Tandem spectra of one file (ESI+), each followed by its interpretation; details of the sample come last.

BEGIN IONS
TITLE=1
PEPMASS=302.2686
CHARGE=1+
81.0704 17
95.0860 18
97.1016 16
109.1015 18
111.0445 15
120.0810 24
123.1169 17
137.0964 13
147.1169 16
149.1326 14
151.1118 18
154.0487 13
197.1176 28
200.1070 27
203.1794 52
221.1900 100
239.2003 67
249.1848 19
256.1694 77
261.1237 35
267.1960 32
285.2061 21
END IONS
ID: Ion formula probably C17H36NO3+. Estimated probability 0.59. Observed at 373 s.
Candidates for C17H32O3 [M+NH4]+, with the chance of each: ethyl 3-(4,8-dimethylnonyl)-3-methyloxirane-2-carboxylate, CCOC(=O)C1OC1(C)CCCC(C)CCCC(C)C (6%); ethyl 3-(2,2-dimethyloxan-4-yl)-6-methylheptanoate, CCOC(=O)CC(CCC(C)C)C1CCOC(C)(C)C1 (4%); other (90%)
Peak assignments: 81.0704 C6H9+; 95.0860 C7H11+; 97.1016 C7H13+; 109.1015 C8H13+; 111.0445 C6H7O2+; 120.0810 C8H10N+; 123.1169 C9H15+; 137.0964 C9H13O+; 147.1169 C11H15+; 149.1326 C11H17+; 151.1118 C10H15O+; 203.1794 C15H23+ (loss of C2H13NO3); 221.1900 C15H25O+ (loss of C2H11NO2); 239.2003 C15H27O2+ (loss of C2H9NO)

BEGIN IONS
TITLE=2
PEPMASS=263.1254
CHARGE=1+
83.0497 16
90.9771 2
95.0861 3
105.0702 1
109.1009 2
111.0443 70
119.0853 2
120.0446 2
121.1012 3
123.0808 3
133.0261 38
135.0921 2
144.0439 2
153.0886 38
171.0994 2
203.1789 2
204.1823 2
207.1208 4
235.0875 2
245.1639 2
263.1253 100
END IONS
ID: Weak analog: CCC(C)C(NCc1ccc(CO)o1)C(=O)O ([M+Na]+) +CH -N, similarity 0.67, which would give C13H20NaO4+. Fragments with one fitting formula: 111.0443 C6H7O2+, 83.0497 C5H7O+. Observed at 374 s.

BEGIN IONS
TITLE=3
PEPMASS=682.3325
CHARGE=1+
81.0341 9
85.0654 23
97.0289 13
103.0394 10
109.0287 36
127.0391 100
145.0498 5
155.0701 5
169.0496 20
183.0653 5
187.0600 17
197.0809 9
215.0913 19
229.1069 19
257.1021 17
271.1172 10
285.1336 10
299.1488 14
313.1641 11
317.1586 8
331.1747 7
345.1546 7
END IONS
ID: Formula candidates: C36H48N3O10+, score 0.09. Fragments with one fitting formula: 127.0391 C6H7O3+, 109.0287 C6H5O2+, 103.0394 C4H7O3+, 97.0289 C5H5O2+, 85.0654 C5H9O+, 81.0341 C5H5O+. Observed at 375 s.

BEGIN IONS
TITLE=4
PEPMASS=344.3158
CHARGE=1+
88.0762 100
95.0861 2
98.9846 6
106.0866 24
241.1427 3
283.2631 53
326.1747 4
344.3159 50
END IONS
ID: Tentatively N,N-bis(2-hydroxyethyl)hexadecanamide, CCCCCCCCCCCCCCCC(=O)N(CCO)CCO or a related isomer (C20H41NO3, [M+H]+). Estimated probability 0.63. Observed at 375 s.
Candidates for C20H41NO3 [M+H]+, with the chance of each: N,N-bis(2-hydroxyethyl)hexadecanamide, CCCCCCCCCCCCCCCC(=O)N(CCO)CCO (63%); 2-(2-hydroxyethylamino)ethyl hexadecanoate, CCCCCCCCCCCCCCCC(=O)OCCNCCO (in silico) (4%); other (33%)
Peak assignments: 88.0762 C4H10NO+; 106.0866 C4H12NO2+; 283.2631 C18H35O2+ (loss of C2H7NO); 344.3159 C20H42NO3+ (precursor)

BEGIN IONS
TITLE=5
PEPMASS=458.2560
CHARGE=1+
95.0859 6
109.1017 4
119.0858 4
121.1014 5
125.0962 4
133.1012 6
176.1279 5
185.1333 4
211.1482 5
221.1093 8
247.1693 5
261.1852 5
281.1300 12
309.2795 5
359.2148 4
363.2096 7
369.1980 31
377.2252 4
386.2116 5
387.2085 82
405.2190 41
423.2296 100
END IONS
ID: Fragments with one fitting formula: 133.1012 C10H13+, 121.1014 C9H13+, 95.0859 C7H11+. Observed at 377 s.

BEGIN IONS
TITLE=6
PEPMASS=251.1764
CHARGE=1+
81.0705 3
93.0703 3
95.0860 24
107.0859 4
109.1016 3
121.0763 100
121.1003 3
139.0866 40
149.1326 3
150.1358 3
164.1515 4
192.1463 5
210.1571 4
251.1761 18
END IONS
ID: Formula candidates: C14H23N2O2+, score 0.10. Fragments with one fitting formula: 139.0866 C7H11N2O+, 121.0763 C7H9N2+, 95.0860 C7H11+. Observed at 377 s.

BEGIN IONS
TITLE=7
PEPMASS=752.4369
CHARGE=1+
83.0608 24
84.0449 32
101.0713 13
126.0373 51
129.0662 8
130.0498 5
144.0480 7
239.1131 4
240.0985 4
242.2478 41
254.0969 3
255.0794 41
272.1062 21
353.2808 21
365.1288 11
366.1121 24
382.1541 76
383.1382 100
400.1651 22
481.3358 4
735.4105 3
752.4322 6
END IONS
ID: Formula candidates: C35H66N3O12S+, score 0.09. Fragments with one fitting formula: 130.0498 C5H8NO3+, 129.0662 C5H9N2O2+, 101.0713 C4H9N2O+, 84.0449 C4H6NO+, 83.0608 C4H7N2+. Possible markers: 84.0449 (glutamate or glutamine fragment). Observed at 378 s.

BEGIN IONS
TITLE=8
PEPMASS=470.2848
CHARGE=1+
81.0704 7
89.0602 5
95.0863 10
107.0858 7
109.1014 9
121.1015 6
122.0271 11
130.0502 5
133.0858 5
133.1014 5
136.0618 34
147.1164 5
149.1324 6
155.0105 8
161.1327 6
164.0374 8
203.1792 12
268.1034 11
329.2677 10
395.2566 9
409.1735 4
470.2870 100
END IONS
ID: Fragments with one fitting formula: 161.1327 C12H17+, 149.1324 C11H17+, 147.1164 C11H15+, 136.0618 C5H6N5+, 133.1014 C10H13+, 133.0858 C6H13O3+, 130.0502 C5H8NO3+, 121.1015 C9H13+, 109.1014 C8H13+, 107.0858 C8H11+, 89.0602 C4H9O2+, 81.0704 C6H9+. Possible markers: 136.0618 (protonated adenine). Observed at 378 s.

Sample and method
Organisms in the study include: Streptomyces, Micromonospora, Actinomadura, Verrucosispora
Mass spectrometer: Q Exactive
Study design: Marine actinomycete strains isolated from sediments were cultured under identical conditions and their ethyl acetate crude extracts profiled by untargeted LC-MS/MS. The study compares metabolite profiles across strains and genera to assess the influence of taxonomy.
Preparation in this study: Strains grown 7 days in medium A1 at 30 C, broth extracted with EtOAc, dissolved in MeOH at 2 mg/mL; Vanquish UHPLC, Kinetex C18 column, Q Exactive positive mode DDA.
Sample metadata: material: bacterial culture crude extract; extract: ethyl acetate; method: Q Exactive, C18, positive mode; strain: PTE-049; medium: medium A1; time: 7 days
Title: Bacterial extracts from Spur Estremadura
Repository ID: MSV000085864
